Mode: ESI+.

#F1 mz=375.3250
# Strong (over 25%)
119.085 [C9H11+]; 147.080 [C10H11O+]; 151.076 [C9H11O2+]; 165.090 [C10H13O2+]
# Weak (up to 25%)
91.055 [C7H7+]; 93.070 [C7H9+]; 105.069 [C8H9+]; 123.043 [C7H7O2+]; 133.065 [C9H9O+]; 137.095 [C9H13O+]
Which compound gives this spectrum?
Likely formula C25H42O2 ([M+H]+, ion C25H43O2+). It comes off at 915 s.
Structure candidates for C25H42O2 [M+H]+, most likely first: 0.19 pentadecyl 2,4,6-trimethylbenzoate, CCCCCCCCCCCCCCCOC(=O)c1c(C)cc(C)cc1C; 0.04 pentadecyl 4-phenylbutanoate, CCCCCCCCCCCCCCCOC(=O)CCCc1ccccc1; 0.04 pentadecyl 2-phenylbutanoate, CCCCCCCCCCCCCCCOC(=O)C(CC)c1ccccc1; 0.73 none of these

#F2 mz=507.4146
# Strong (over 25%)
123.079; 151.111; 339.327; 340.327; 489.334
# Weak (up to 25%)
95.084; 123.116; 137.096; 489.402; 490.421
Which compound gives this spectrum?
Precursor loses H2O to 489.402. No confident formula. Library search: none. It comes off at 916 s.

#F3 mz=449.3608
# Strong (over 25%)
123.080 [C8H11O+]; 151.112 [C10H15O+]
# Weak (up to 25%)
95.086 [C7H11+]; 149.096 [C10H13O+]; 395.366; 396.370; 413.377; 414.384; 431.361; 449.364 [C28H49O4+ (precursor)]
What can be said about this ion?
Tentative composition C28H49O4+. It comes off at 917 s.
Structure candidates for C28H48O4 [M+H]+, most likely first: 0.09 Typhasterol, CC(C)C(C)C(O)C(O)C(C)C1CCC2C3CC(=O)C4CC(O)CCC4(C)C3CCC12C; 0.03 secosterol, CC(C)C(C)CCC(C)C1CCC(C2CC3OC34CC(O)CCC4(C)C2=O)C1(C)CCO; 0.88 none of these

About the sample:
Species: Euphorbia milii
Mass spectrometer: Maxis II q-TOF
Preparation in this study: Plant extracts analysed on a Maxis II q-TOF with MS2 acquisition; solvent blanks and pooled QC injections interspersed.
Study: Various plant parts
